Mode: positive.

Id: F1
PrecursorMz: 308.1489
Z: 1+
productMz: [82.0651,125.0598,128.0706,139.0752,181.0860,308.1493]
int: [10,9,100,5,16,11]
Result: Ion C16H22NO5+, likely [M+H]+ of C16H21NO5; structure open. tR 150 s.
Annotated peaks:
  82.0651 C5H8N+
  125.0598 C7H9O2+ (C9H13NO3 lost)
  128.0706 C6H10NO2+ (C10H12O3 lost)
  139.0752 C8H11O2+ (C8H11NO3 lost)
  181.0860 C10H13O3+ (C6H9NO2 lost)
  308.1493 precursor

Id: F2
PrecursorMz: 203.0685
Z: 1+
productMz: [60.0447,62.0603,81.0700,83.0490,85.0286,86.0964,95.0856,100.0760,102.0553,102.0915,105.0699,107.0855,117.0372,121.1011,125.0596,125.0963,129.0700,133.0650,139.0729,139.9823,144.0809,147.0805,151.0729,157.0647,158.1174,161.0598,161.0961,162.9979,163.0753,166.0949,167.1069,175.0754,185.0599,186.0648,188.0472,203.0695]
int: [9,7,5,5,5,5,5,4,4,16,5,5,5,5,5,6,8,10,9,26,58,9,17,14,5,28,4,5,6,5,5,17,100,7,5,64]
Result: Best ion formula, uncertain: C10H12NaO3+. Another ion of the same compound would help confirm this. tR 148 s.

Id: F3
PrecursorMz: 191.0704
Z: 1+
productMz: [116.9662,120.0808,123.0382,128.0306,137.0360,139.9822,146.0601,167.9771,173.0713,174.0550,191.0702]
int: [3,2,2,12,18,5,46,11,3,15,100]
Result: Probably not a sample metabolite as such: calcium adduct ion, CaC5H15N2O3+. tR 146 s.

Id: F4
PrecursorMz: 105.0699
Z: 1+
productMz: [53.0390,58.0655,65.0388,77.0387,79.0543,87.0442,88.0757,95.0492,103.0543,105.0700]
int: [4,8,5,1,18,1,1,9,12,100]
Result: The ion is C8H9+. tR 156 s.

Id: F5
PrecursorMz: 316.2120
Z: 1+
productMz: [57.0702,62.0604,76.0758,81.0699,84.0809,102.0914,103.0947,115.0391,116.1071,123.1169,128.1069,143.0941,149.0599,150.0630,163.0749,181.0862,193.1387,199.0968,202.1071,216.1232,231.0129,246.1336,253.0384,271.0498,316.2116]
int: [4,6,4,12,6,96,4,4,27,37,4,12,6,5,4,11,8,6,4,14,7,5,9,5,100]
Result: Tentatively COC(=O)CCC(=O)OCCN1C(C)(C)CC(O)CC1(C)C or a related isomer (C16H29NO5, [M+H]+). tR 149 s.
Annotated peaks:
  57.0702 C4H9+
  62.0604 C2H8NO+
  76.0758 C3H10NO+
  81.0699 C6H9+
  84.0809 C5H10N+
  102.0914 C5H12NO+
  115.0391 C5H7O3+
  116.1071 C6H14NO+
  123.1169 C9H15+ (C7H15NO5 lost)
  128.1069 C7H14NO+ (C9H16O4 lost)
  149.0599 C9H9O2+ (C7H21NO3 lost)
  163.0749 C10H11O2+ (C6H19NO3 lost)
  199.0968 C10H15O4+ (C6H15NO lost)
  202.1071 C9H16NO4+ (C7H14O lost)
  216.1232 C10H18NO4+ (C6H12O lost)
  246.1336 C11H20NO5+ (C5H10 lost)
  316.2116 precursor
Structure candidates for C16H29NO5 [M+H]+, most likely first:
  COC(=O)CCC(=O)OCCN1C(C)(C)CC(O)CC1(C)C 0.20
  C=C(CC(=O)OC)OOCCN1C(C)(C)CC(O)CC1(C)C 0.06
  COC(=O)CCC(=O)OCCN1C(C)(C)CCC(O)C1(C)C 0.05
  COC(=O)CCC(=O)OC1CC(C)(C)N(CCO)C(C)(C)C1 (in silico) 0.03
  other 0.66

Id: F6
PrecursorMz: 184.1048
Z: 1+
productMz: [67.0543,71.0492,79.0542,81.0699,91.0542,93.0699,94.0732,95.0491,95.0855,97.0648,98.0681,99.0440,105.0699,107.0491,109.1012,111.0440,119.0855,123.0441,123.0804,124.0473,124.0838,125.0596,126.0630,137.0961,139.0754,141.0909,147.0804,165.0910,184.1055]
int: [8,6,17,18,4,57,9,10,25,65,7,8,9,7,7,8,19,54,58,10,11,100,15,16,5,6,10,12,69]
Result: Ion C10H15O3+, likely [M+H]+ of C10H14O3; structure open. What was isolated is the M+1 isotope of that ion. tR 151 s.

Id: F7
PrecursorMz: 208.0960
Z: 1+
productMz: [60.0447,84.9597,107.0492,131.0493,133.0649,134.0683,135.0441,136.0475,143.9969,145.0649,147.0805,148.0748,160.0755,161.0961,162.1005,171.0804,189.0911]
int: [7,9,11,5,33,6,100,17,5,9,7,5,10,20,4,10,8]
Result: Best ion formula, uncertain: C11H14NO3+. A better scan would help confirm this. tR 145 s.
Annotated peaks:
  60.0447 C2H6NO+ (C9H8O2 lost)
  107.0492 C7H7O+ (C4H7NO2 lost)
  131.0493 C9H7O+ (C2H7NO2 lost)
  133.0649 C9H9O+ (C2H5NO2 lost)
  135.0441 C8H7O2+ (C3H7NO lost)
  145.0649 C10H9O+ (CH5NO2 lost)
  147.0805 C10H11O+ (CH3NO2 lost)
  148.0748 C9H10NO+ (C2H4O2 lost)
  160.0755 C10H10NO+ (CH4O2 lost)

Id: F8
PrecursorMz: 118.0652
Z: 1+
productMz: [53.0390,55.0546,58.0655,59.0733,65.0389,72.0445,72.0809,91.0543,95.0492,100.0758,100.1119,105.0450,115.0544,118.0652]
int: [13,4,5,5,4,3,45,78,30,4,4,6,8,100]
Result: Best ion formula, uncertain: C8H8N+. Class: Benzene and substituted derivatives. tR 162 s.
Annotated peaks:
  53.0390 C4H5+ (C4H3N lost)
  65.0389 C5H5+ (C3H3N lost)
  91.0543 C7H7+ (HCN lost)
  118.0652 precursor

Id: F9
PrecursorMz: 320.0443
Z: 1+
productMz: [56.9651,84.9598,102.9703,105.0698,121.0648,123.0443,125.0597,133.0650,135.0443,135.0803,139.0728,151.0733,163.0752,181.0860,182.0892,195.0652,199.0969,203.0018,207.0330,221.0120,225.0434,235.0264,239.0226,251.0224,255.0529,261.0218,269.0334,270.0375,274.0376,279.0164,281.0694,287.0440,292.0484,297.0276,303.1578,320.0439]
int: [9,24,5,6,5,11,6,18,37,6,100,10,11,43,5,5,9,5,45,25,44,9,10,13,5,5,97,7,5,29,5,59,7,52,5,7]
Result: Fragments with one fitting formula: 135.0803 C9H11O+, 125.0597 C7H9O2+, 123.0443 C7H7O2+, 121.0648 C8H9O+, 105.0698 C8H9+. No formula scored well. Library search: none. tR 145 s.

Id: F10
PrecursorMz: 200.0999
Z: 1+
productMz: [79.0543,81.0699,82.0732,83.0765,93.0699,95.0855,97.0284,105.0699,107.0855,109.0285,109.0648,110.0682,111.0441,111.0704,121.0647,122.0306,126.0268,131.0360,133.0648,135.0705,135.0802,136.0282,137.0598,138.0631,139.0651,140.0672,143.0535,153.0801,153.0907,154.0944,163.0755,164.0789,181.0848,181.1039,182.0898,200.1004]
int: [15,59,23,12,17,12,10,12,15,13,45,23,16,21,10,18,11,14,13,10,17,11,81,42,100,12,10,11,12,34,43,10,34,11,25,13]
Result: The ion is C10H15O4+. What was isolated is the M+1 isotope of that ion. tR 152 s.

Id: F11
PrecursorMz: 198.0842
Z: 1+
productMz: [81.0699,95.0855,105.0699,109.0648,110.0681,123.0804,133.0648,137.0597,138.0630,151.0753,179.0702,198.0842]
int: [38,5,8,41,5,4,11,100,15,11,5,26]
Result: Ion C10H13O4+, likely [M+H]+ of C10H12O4; structure open. What was isolated is the M+1 isotope of that ion. tR 153 s.

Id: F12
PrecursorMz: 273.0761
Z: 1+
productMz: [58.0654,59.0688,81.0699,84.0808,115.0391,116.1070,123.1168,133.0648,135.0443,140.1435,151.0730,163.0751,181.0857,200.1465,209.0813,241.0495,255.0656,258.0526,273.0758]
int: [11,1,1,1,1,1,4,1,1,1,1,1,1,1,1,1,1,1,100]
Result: Best ion formula, uncertain: C15H13O5+. tR 147 s.

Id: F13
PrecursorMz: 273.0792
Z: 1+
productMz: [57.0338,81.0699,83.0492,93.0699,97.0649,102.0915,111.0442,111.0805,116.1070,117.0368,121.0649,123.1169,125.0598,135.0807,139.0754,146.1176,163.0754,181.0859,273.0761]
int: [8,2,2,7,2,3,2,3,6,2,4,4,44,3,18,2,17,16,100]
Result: Fragments with one fitting formula: 139.0754 C8H11O2+, 135.0807 C9H11O+, 125.0598 C7H9O2+, 123.1169 C9H15+, 121.0649 C8H9O+, 111.0805 C7H11O+, 93.0699 C7H9+, 57.0338 C3H5O+. No formula scored well. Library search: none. tR 161 s.

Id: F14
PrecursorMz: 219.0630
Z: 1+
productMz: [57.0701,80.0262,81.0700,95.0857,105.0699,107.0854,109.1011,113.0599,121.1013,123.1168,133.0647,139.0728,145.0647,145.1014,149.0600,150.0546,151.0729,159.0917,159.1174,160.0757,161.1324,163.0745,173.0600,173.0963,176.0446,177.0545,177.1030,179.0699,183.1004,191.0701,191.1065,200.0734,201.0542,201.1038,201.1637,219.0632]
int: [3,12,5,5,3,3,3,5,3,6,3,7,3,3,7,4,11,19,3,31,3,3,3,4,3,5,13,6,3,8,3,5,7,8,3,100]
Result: Best ion formula, uncertain: C10H12NaO4+. A better scan would help confirm this. tR 151 s.

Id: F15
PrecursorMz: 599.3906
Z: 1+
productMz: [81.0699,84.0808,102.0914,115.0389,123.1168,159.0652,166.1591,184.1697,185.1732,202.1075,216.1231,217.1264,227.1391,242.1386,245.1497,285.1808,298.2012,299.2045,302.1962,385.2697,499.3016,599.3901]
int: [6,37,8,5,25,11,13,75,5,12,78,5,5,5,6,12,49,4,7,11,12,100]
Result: Best ion formula, uncertain: C31H55N2O9+. tR 163 s.
Annotated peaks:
  81.0699 C6H9+
  84.0808 C5H10N+
  102.0914 C5H12NO+
  115.0389 C5H7O3+
  123.1168 C9H15+
  159.0652 C7H11O4+
  166.1591 C11H20N+
  184.1697 C11H22NO+
  202.1075 C9H16NO4+
  216.1231 C10H18NO4+
  227.1391 C11H19N2O3+
  242.1386 C12H20NO4+
  245.1497 C11H21N2O4+
  285.1808 C14H25N2O4+
  298.2012 C16H28NO4+
  302.1962 C15H28NO5+
  385.2697 C20H37N2O5+
  499.3016 C25H43N2O8+ (C6H12O lost)
  599.3901 precursor

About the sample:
Organism: Alternaria
MS platform: Q Exactive
Sample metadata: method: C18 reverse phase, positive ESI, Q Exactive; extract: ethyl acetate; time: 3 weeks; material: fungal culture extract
Title: Chemical and Genetic Fungal Diversity
Accession: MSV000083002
